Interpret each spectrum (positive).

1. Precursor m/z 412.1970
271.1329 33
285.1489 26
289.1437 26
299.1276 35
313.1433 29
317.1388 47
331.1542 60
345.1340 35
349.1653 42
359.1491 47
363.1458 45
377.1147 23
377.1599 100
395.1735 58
Unassigned. It comes off at 357 s.

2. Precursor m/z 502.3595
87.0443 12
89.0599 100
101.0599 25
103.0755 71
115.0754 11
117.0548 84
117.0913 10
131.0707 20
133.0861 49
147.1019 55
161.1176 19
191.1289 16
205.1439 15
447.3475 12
Low-mass fragments fit 161.1176 C8H17O3+, 147.1019 C7H15O3+, 133.0861 C6H13O3+, 131.0707 C6H11O3+, 117.0913 C6H13O2+, 117.0548 C5H9O3+, 115.0754 C6H11O2+, 103.0755 C5H11O2+, 101.0599 C5H9O2+, 89.0599 C4H9O2+, 87.0443 C4H7O2+. Possible markers: 133.0861 (polyethylene glycol unit), 89.0599 (polyethylene glycol unit). It comes off at 359 s.

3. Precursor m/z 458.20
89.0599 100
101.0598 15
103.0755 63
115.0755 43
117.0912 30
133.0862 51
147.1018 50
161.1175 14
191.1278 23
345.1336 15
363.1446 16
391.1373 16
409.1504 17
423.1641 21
Low-mass fragments fit 161.1175 C8H17O3+, 147.1018 C7H15O3+, 133.0862 C6H13O3+, 117.0912 C6H13O2+, 115.0755 C6H11O2+, 103.0755 C5H11O2+, 101.0598 C5H9O2+, 89.0599 C4H9O2+. Possible markers: 133.0862 (polyethylene glycol unit), 89.0599 (polyethylene glycol unit). It comes off at 359 s.

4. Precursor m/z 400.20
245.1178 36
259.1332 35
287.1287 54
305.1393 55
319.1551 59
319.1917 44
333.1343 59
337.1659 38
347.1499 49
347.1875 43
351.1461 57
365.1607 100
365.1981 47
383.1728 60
No annotation. It comes off at 359 s.

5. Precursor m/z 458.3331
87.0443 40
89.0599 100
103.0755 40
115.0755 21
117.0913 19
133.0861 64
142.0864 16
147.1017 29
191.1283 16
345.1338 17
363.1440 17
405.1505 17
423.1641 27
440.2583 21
Low-mass fragments fit 147.1017 C7H15O3+, 142.0864 C7H12NO2+, 133.0861 C6H13O3+, 117.0913 C6H13O2+, 115.0755 C6H11O2+, 103.0755 C5H11O2+, 89.0599 C4H9O2+, 87.0443 C4H7O2+. Possible markers: 133.0861 (polyethylene glycol unit), 89.0599 (polyethylene glycol unit). It comes off at 360 s.

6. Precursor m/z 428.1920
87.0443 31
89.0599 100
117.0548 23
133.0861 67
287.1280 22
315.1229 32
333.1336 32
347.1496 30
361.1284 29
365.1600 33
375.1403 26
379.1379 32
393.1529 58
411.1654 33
Low-mass fragments fit 133.0861 C6H13O3+, 117.0548 C5H9O3+, 89.0599 C4H9O2+, 87.0443 C4H7O2+. Possible markers: 133.0861 (polyethylene glycol unit), 89.0599 (polyethylene glycol unit). It comes off at 361 s.

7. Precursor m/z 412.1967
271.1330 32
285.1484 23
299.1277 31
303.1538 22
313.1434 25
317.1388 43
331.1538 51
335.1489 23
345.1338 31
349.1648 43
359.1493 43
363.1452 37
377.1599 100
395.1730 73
No annotation. It comes off at 363 s.

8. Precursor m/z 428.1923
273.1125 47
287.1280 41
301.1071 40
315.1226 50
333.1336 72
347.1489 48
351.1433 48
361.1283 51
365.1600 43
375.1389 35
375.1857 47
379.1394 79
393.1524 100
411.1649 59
Unassigned. It comes off at 369 s.

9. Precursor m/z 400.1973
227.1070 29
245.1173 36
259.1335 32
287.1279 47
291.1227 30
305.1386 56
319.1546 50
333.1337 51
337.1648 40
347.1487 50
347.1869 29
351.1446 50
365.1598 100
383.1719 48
Not annotated. It comes off at 369 s.

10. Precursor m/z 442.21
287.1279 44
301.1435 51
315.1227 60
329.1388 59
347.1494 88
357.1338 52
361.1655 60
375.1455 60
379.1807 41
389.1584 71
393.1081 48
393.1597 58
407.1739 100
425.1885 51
No annotation. It comes off at 370 s.

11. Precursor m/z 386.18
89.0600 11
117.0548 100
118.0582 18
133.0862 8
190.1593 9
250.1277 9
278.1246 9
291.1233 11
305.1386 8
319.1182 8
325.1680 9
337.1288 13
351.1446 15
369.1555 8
Low-mass fragments fit 133.0862 C6H13O3+, 117.0548 C5H9O3+, 89.0600 C4H9O2+. It comes off at 372 s.

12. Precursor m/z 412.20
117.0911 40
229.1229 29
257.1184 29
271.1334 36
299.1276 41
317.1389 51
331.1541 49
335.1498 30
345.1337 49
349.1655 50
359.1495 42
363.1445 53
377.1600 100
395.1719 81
Low-mass fragments fit 117.0911 C6H13O2+. It comes off at 375 s.

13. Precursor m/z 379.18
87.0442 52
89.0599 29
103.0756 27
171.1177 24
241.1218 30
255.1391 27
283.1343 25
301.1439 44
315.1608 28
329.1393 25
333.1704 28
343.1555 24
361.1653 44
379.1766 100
Probably not a sample metabolite as such: calcium adduct ion, CaC16H34NO4Cl+. It comes off at 378 s.

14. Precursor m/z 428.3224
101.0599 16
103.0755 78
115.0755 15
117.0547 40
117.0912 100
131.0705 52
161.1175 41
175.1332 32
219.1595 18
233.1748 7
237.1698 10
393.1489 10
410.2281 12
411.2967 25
Low-mass fragments fit 161.1175 C8H17O3+, 131.0705 C6H11O3+, 117.0912 C6H13O2+, 117.0547 C5H9O3+, 115.0755 C6H11O2+, 103.0755 C5H11O2+, 101.0599 C5H9O2+. It comes off at 378 s.

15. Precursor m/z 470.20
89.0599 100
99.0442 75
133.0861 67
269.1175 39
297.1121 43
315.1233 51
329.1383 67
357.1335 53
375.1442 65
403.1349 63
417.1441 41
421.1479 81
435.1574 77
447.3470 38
Low-mass fragments fit 133.0861 C6H13O3+, 99.0442 C5H7O2+, 89.0599 C4H9O2+. Possible markers: 133.0861 (polyethylene glycol unit), 89.0599 (polyethylene glycol unit). It comes off at 378 s.

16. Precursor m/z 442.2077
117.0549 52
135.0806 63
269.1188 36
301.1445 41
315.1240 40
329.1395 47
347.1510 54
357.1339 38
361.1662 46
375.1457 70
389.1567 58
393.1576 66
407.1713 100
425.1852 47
Low-mass fragments fit 135.0806 C9H11O+, 117.0549 C5H9O3+. It comes off at 382 s.

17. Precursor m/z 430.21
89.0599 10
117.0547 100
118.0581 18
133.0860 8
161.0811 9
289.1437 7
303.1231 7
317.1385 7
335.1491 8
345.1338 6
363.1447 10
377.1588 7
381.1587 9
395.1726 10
Low-mass fragments fit 161.0811 C7H13O4+, 133.0860 C6H13O3+, 117.0547 C5H9O3+, 89.0599 C4H9O2+. It comes off at 382 s.

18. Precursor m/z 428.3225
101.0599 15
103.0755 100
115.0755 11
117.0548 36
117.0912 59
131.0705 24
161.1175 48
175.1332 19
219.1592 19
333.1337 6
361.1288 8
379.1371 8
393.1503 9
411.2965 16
Low-mass fragments fit 161.1175 C8H17O3+, 131.0705 C6H11O3+, 117.0912 C6H13O2+, 117.0548 C5H9O3+, 115.0755 C6H11O2+, 103.0755 C5H11O2+, 101.0599 C5H9O2+. It comes off at 383 s.

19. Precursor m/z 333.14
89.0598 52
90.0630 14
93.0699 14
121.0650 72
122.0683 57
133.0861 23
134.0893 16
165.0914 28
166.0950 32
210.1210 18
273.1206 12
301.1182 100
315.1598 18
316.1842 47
Low-mass fragments fit 133.0861 C6H13O3+, 121.0650 C8H9O+, 93.0699 C7H9+, 89.0598 C4H9O2+. Possible markers: 133.0861 (polyethylene glycol unit), 89.0598 (polyethylene glycol unit). It comes off at 384 s.

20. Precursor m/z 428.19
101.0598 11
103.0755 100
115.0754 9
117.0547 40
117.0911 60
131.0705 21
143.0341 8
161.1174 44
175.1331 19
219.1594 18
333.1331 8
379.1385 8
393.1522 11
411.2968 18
Low-mass fragments fit 161.1174 C8H17O3+, 143.0341 C6H7O4+, 131.0705 C6H11O3+, 117.0911 C6H13O2+, 117.0547 C5H9O3+, 115.0754 C6H11O2+, 103.0755 C5H11O2+, 101.0598 C5H9O2+. It comes off at 384 s.

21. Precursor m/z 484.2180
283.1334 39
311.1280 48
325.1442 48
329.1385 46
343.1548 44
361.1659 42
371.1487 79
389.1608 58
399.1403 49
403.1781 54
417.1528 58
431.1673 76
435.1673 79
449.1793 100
No confident match or formula. It comes off at 385 s.

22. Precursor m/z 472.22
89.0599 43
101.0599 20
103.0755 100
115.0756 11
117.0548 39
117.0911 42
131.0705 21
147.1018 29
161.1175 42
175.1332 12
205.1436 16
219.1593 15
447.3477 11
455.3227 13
Low-mass fragments fit 161.1175 C8H17O3+, 147.1018 C7H15O3+, 131.0705 C6H11O3+, 117.0911 C6H13O2+, 117.0548 C5H9O3+, 115.0756 C6H11O2+, 103.0755 C5H11O2+, 101.0599 C5H9O2+, 89.0599 C4H9O2+. Possible markers: 89.0599 (polyethylene glycol unit). It comes off at 386 s.

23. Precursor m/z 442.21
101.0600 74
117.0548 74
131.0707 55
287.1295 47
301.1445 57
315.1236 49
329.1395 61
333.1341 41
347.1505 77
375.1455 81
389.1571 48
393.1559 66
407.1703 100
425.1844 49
Low-mass fragments fit 131.0707 C6H11O3+, 117.0548 C5H9O3+, 101.0600 C5H9O2+. It comes off at 388 s.

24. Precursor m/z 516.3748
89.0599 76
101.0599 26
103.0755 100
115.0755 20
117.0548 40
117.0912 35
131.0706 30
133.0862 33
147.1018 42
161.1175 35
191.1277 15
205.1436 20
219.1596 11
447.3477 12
Low-mass fragments fit 161.1175 C8H17O3+, 147.1018 C7H15O3+, 133.0862 C6H13O3+, 131.0706 C6H11O3+, 117.0912 C6H13O2+, 117.0548 C5H9O3+, 115.0755 C6H11O2+, 103.0755 C5H11O2+, 101.0599 C5H9O2+, 89.0599 C4H9O2+. Possible markers: 133.0862 (polyethylene glycol unit), 89.0599 (polyethylene glycol unit). It comes off at 390 s.

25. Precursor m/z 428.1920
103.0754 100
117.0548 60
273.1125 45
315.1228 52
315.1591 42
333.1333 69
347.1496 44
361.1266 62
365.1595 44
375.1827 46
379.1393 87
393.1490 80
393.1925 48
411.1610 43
Low-mass fragments fit 117.0548 C5H9O3+, 103.0754 C5H11O2+. It comes off at 391 s.

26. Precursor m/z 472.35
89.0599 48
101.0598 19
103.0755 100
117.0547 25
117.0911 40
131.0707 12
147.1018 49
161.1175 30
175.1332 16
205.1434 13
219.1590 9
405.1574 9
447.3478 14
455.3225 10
Low-mass fragments fit 161.1175 C8H17O3+, 147.1018 C7H15O3+, 131.0707 C6H11O3+, 117.0911 C6H13O2+, 117.0547 C5H9O3+, 103.0755 C5H11O2+, 101.0598 C5H9O2+, 89.0599 C4H9O2+. Possible markers: 89.0599 (polyethylene glycol unit). It comes off at 392 s.

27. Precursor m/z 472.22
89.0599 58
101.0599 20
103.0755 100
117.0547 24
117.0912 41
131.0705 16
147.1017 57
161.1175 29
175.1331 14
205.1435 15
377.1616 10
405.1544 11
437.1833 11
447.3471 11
Low-mass fragments fit 161.1175 C8H17O3+, 147.1017 C7H15O3+, 131.0705 C6H11O3+, 117.0912 C6H13O2+, 117.0547 C5H9O3+, 103.0755 C5H11O2+, 101.0599 C5H9O2+, 89.0599 C4H9O2+. Possible markers: 89.0599 (polyethylene glycol unit). It comes off at 392 s.

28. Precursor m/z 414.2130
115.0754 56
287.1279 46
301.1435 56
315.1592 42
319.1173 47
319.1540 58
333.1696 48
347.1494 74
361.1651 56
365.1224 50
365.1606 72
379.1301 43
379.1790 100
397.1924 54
Low-mass fragments fit 115.0754 C6H11O2+. It comes off at 393 s.

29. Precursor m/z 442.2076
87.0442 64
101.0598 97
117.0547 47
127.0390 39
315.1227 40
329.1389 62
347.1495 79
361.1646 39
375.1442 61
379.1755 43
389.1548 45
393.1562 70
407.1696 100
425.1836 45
Low-mass fragments fit 127.0390 C6H7O3+, 117.0547 C5H9O3+, 101.0598 C5H9O2+, 87.0442 C4H7O2+. It comes off at 395 s.

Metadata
Source given for the study: environmental samples
Acquired on: Q Exactive
Sample metadata: material: reef seawater dissolved organic matter (PPL extract); setting: coral reef, Moorea; extract: solid-phase extraction (PPL)
Study: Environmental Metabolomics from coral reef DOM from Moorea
